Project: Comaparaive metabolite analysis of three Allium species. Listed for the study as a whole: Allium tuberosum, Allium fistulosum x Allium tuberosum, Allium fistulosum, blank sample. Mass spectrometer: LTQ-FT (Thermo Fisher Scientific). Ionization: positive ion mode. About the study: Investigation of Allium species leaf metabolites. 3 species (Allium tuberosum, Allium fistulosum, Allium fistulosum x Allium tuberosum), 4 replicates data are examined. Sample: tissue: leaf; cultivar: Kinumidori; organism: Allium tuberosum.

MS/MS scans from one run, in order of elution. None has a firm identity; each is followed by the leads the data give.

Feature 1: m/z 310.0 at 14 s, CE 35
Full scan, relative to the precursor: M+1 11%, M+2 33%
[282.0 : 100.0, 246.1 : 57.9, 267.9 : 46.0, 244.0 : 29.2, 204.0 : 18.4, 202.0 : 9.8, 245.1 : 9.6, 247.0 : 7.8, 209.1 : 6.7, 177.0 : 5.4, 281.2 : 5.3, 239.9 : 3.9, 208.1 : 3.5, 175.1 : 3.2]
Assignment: Likely inorganic or metal-containing ion. A better scan would help confirm this.

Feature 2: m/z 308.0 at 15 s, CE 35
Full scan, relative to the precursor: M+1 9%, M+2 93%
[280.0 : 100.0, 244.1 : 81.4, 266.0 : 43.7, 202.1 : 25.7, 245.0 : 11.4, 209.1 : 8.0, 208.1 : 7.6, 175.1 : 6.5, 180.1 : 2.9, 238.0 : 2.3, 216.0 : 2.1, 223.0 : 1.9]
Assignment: Likely inorganic or metal-containing ion. A better scan would help confirm this.

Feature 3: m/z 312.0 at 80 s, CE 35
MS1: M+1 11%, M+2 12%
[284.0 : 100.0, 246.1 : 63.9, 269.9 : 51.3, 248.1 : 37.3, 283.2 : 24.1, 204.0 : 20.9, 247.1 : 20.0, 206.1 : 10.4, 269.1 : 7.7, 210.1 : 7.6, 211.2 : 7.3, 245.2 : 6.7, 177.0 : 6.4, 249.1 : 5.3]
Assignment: Likely inorganic or metal-containing ion. A better scan would help confirm this.

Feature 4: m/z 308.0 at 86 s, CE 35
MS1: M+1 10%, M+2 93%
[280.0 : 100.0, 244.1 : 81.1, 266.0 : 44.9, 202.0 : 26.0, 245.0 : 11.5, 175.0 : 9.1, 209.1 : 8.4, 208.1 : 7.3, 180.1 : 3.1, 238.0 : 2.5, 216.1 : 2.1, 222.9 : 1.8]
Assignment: Likely inorganic or metal-containing ion. A better scan would help confirm this.

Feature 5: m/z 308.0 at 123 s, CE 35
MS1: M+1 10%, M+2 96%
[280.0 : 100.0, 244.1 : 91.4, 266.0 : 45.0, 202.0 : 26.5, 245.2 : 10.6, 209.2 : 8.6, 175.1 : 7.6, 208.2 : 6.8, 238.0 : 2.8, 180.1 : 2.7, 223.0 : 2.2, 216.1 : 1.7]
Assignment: Likely inorganic or metal-containing ion. A better scan would help confirm this.

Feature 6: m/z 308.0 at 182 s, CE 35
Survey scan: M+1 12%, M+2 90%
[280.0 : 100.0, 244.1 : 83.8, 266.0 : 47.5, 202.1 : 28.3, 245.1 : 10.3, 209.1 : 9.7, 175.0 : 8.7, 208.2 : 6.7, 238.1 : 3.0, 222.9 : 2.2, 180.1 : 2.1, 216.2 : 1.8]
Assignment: Likely inorganic or metal-containing ion. A better scan would help confirm this.

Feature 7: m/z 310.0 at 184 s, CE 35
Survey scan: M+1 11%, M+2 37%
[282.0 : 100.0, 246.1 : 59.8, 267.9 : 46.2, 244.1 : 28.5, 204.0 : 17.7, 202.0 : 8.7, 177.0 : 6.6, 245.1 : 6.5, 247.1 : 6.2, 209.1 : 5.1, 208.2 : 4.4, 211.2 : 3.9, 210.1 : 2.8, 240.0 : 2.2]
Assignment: Likely inorganic or metal-containing ion. A better scan would help confirm this.

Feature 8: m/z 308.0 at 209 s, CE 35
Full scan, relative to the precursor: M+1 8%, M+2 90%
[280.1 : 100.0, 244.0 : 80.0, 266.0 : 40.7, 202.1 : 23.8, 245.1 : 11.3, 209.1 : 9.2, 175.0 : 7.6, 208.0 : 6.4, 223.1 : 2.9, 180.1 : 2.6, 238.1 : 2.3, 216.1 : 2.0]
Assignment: Likely inorganic or metal-containing ion. A better scan would help confirm this.

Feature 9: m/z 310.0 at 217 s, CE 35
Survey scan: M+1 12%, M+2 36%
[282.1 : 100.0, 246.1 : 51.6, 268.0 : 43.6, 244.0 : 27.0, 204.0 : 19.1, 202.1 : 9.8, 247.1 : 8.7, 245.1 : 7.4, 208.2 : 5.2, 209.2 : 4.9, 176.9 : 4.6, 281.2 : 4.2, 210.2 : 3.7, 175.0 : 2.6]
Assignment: Likely inorganic or metal-containing ion. A better scan would help confirm this.

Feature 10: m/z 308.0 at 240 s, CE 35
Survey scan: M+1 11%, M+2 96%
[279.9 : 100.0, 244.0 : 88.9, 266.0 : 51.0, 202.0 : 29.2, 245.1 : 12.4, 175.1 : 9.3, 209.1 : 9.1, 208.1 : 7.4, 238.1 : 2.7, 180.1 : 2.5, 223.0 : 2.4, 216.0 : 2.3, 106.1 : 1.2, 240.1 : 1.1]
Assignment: Likely inorganic or metal-containing ion. A better scan would help confirm this.

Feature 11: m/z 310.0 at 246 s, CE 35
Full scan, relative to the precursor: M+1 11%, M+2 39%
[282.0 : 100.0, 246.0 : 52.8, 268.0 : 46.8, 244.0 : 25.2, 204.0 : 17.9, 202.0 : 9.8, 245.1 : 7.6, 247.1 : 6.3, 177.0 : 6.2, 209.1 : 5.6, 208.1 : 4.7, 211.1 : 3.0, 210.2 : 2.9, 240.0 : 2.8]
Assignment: Likely inorganic or metal-containing ion. A better scan would help confirm this.

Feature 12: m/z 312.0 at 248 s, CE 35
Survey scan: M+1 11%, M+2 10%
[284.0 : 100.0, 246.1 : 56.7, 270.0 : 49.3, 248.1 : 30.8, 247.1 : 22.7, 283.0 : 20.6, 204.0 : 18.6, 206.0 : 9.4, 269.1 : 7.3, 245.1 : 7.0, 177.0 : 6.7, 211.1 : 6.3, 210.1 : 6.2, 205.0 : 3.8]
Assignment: Likely inorganic or metal-containing ion. A better scan would help confirm this.

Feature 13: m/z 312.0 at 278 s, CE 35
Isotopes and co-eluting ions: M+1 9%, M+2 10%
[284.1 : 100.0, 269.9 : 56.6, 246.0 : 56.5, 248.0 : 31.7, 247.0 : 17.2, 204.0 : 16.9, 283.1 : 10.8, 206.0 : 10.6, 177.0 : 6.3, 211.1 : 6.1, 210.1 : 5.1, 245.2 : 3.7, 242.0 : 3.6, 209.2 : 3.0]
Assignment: Likely inorganic or metal-containing ion. A better scan would help confirm this.

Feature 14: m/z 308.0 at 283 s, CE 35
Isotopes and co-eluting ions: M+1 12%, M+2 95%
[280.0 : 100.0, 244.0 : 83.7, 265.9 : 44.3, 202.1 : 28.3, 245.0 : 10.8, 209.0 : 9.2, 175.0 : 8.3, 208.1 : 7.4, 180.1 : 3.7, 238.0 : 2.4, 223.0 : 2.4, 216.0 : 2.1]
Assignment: Likely inorganic or metal-containing ion. A better scan would help confirm this.

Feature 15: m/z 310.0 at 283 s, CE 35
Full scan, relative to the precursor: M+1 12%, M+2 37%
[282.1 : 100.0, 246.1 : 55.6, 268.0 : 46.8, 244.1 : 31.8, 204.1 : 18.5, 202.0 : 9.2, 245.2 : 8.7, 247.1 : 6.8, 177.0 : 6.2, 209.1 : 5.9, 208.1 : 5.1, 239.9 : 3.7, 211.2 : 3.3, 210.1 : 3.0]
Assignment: Likely inorganic or metal-containing ion. A better scan would help confirm this.
